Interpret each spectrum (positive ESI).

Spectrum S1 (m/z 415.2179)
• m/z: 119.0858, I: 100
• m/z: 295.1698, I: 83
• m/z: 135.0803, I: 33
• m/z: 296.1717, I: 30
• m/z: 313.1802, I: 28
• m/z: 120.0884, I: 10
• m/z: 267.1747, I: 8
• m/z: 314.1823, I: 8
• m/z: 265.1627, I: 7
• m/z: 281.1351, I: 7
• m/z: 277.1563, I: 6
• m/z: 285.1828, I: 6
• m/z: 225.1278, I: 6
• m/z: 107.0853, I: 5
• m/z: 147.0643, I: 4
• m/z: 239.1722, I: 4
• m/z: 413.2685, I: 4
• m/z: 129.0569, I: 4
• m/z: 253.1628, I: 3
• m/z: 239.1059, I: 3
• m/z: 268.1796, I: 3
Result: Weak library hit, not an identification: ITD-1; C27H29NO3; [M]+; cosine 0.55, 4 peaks. No confident formula. By mass alone: 119.0858 C9H11+. Eluted at 1.7 min.

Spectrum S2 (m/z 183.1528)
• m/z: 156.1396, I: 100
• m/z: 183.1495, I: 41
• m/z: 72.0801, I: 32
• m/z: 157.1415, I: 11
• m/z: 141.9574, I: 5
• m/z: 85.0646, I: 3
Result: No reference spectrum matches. No confident formula. Eluted at 1.8 min.

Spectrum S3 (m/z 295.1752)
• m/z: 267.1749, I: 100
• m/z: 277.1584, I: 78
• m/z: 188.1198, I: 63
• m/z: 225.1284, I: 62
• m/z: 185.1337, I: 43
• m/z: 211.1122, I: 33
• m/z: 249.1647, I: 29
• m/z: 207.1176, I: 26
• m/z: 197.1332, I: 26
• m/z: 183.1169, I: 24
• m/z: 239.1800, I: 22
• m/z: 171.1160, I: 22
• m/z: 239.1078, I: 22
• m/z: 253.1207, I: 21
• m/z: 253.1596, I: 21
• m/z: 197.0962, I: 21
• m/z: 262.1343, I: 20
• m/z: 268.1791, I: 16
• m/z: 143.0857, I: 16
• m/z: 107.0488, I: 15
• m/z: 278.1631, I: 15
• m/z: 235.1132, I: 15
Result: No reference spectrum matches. Tentative formulas, best first: C17H27O2S+ (score 0.17, explains 84%). By mass alone: 143.0857 C11H11+. Eluted at 2.0 min.

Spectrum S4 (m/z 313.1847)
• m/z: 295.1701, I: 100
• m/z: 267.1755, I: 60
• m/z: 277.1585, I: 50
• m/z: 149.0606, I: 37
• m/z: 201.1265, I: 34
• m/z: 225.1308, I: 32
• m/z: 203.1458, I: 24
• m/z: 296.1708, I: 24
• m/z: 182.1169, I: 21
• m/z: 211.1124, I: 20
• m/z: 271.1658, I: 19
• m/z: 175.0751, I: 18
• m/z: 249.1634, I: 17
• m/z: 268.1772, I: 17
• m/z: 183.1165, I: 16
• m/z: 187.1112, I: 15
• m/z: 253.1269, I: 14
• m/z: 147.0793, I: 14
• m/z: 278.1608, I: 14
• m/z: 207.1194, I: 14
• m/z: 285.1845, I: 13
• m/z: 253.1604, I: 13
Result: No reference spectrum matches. Tentative formulas, best first: C17H29O3S+ (score 0.20, explains 66%). Eluted at 2.0 min.

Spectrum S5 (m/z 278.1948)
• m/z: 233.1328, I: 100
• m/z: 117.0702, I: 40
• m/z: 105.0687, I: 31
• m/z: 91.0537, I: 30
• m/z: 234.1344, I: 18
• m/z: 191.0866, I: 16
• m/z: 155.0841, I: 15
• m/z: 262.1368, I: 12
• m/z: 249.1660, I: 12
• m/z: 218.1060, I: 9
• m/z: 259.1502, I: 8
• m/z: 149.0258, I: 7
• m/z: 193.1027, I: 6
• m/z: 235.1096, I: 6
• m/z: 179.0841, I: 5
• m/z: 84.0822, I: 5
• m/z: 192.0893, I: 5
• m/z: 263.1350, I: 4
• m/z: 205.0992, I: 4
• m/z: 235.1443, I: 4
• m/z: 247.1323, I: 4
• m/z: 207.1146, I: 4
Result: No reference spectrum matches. Tentative formulas, best first: C17H28NS+ (score 0.60, explains 58%). Top candidate: [M+H]+ of C17H27NS. Under C17H28NS+: main product ions: 249.1660 C16H25S+, 233.1328 C15H21S+, 193.1027 C12H17S+, 191.0866 C12H15S+, 117.0702 C9H9+, 105.0687 C8H9+, 91.0537 C7H7+, 84.0822 C5H10N+. Eluted at 2.1 min.

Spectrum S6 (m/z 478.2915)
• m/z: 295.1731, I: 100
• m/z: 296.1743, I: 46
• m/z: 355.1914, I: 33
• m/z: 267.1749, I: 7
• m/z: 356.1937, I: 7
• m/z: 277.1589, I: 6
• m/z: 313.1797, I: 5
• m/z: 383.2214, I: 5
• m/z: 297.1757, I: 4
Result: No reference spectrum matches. Tentative formulas, best first: C23H45NO7P+ (score 0.20, explains 97%). Eluted at 2.1 min.

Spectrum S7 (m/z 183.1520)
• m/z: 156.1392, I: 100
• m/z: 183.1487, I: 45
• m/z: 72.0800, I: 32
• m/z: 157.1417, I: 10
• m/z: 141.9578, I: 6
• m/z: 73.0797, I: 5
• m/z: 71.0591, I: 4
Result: The ion is C10H19N2O+. Eluted at 2.1 min.
Assigned peaks: 72.0800 C4H10N+; 156.1392 C9H18NO+ (loss of HCN); 183.1487 C10H19N2O+ (precursor)
Structure candidates for C10H20N2O2 [M+H-H2O]+, most likely first: Valrocemide, CCCC(CCC)C(=O)NCC(N)=O 0.30; something else 0.70

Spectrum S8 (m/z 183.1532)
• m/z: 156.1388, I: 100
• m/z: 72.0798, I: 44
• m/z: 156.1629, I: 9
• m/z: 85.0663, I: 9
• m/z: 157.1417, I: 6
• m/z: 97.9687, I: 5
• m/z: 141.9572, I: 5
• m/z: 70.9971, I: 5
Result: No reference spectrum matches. No confident formula. Eluted at 2.1 min.

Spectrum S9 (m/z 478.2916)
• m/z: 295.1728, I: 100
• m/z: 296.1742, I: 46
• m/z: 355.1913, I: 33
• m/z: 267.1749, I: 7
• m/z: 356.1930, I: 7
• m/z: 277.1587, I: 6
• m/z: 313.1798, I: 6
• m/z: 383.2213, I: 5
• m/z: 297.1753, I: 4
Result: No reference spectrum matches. Tentative formulas, best first: C23H45NO7P+ (score 0.21, explains 97%). Eluted at 2.1 min.

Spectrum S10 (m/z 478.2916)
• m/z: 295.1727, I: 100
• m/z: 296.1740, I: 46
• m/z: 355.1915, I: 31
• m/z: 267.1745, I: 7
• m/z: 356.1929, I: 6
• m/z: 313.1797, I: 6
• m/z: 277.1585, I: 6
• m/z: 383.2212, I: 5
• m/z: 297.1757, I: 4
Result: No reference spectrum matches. Tentative formulas, best first: C23H45NO7P+ (score 0.20, explains 97%). Eluted at 2.2 min.

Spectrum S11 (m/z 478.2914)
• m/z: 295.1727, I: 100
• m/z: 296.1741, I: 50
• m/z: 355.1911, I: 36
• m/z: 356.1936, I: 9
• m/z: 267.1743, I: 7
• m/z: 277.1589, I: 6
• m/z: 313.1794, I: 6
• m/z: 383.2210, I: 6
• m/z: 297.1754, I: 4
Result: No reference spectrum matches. Tentative formulas, best first: C23H45NO7P+ (score 0.18, explains 97%). Eluted at 2.2 min.

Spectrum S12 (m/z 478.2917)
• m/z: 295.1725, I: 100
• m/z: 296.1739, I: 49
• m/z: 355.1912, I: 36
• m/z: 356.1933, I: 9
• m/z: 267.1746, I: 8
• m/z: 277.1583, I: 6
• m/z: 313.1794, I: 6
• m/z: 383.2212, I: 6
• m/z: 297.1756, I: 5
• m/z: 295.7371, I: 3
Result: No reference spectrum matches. Tentative formulas, best first: C23H45NO7P+ (score 0.19, explains 97%). Eluted at 2.2 min.

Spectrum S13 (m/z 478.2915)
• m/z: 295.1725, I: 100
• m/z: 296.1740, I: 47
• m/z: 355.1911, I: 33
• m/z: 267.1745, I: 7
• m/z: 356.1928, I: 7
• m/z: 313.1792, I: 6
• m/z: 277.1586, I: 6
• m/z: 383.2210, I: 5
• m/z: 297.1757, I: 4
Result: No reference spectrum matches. Tentative formulas, best first: C23H45NO7P+ (score 0.19, explains 97%). Eluted at 2.2 min.

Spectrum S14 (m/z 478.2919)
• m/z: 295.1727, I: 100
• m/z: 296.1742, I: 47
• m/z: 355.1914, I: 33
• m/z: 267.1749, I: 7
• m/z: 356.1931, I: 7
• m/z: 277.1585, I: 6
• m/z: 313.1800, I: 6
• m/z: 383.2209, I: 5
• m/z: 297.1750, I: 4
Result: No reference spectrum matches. Tentative formulas, best first: C23H45NO7P+ (score 0.26, explains 97%). Eluted at 2.2 min.

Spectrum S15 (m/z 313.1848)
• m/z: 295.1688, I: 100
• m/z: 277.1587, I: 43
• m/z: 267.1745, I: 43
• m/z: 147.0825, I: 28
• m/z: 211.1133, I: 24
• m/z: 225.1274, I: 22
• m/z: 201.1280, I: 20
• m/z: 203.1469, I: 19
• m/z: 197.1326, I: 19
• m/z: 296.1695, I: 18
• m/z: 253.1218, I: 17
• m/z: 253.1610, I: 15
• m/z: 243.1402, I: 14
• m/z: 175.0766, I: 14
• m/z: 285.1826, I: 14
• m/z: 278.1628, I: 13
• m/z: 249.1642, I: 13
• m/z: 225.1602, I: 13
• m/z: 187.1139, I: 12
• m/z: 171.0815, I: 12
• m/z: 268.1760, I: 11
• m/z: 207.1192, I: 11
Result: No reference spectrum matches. Tentative formulas, best first: C17H29O3S+ (score 0.10, explains 74%). Precursor loses C2H4O2 to 253.1610. Eluted at 2.3 min.

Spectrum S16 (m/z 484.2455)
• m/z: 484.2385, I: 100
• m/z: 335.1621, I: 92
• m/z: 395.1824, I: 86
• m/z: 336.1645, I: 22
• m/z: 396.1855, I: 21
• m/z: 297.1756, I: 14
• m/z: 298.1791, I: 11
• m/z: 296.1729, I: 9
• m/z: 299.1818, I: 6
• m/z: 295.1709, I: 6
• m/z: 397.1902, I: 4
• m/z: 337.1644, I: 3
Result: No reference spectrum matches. Tentative formulas, best first: C24H39NO7P+ (score 0.15, explains 100%). Eluted at 2.4 min.

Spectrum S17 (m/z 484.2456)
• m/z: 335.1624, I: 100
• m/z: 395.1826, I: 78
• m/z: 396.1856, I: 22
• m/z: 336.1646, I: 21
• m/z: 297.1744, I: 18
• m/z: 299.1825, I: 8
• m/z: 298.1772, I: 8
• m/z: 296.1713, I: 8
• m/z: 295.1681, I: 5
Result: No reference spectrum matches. Tentative formulas, best first: C24H39NO7P+ (score 0.18, explains 100%). Eluted at 2.4 min.

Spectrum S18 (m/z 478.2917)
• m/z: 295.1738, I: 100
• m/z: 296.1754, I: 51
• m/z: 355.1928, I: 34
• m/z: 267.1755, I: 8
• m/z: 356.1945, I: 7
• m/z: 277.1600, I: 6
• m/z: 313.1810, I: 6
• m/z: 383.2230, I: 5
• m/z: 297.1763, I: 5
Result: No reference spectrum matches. Tentative formulas, best first: C30H40NO4+ (score 0.11, explains 93%). Eluted at 2.4 min.

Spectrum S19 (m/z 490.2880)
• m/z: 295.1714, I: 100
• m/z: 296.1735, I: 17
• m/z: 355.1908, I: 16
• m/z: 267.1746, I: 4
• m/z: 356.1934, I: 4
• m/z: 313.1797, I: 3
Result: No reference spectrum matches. Tentative formulas, best first: C22H46NNaO7P+ (score 0.20, explains 100%). Eluted at 2.6 min.

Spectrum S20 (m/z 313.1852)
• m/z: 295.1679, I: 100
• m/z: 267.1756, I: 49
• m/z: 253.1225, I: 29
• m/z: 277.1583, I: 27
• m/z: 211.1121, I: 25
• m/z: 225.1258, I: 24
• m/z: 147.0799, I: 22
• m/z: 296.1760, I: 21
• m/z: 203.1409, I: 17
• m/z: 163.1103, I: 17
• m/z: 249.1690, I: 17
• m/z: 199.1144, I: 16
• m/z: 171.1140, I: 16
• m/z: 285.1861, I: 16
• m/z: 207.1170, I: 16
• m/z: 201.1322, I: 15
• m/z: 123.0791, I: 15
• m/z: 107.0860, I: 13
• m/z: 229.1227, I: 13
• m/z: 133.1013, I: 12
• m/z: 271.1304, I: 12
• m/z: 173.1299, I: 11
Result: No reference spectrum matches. No confident formula. Precursor loses CH2O2 + H2O to 249.1690. By mass alone: 107.0860 C8H11+. Eluted at 2.6 min.

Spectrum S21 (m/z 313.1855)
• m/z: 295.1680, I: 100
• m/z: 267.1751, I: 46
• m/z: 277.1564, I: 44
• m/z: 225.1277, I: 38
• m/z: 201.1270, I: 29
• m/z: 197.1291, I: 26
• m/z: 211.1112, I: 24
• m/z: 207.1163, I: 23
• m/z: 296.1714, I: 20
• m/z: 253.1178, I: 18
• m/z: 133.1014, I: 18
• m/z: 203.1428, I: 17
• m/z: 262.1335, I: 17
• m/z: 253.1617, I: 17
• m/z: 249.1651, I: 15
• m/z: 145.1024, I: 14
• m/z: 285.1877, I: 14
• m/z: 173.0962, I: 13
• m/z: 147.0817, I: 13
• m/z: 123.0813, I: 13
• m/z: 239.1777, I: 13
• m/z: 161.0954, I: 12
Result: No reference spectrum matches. No confident formula. Precursor loses CO to 285.1877, C2H4O2 to 253.1617. Eluted at 2.6 min.

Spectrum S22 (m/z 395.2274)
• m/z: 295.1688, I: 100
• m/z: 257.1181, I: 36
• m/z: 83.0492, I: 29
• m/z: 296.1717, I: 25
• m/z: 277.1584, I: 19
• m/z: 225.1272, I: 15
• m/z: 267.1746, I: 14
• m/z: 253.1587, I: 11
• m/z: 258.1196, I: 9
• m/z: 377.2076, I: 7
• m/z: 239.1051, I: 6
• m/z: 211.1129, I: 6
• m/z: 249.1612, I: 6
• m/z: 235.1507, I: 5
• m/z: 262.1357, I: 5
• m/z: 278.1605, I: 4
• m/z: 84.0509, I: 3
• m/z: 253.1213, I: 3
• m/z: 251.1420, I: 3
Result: Reads as calcium adduct ion (CaC17H39O7+). Eluted at 2.6 min.

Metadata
Source given for the study: eudicotyledons
MS platform: Maxis II q-TOF
Preparation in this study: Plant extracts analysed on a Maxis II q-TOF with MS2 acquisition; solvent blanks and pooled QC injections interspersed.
Sample: material: stem
Dataset: Various plant parts
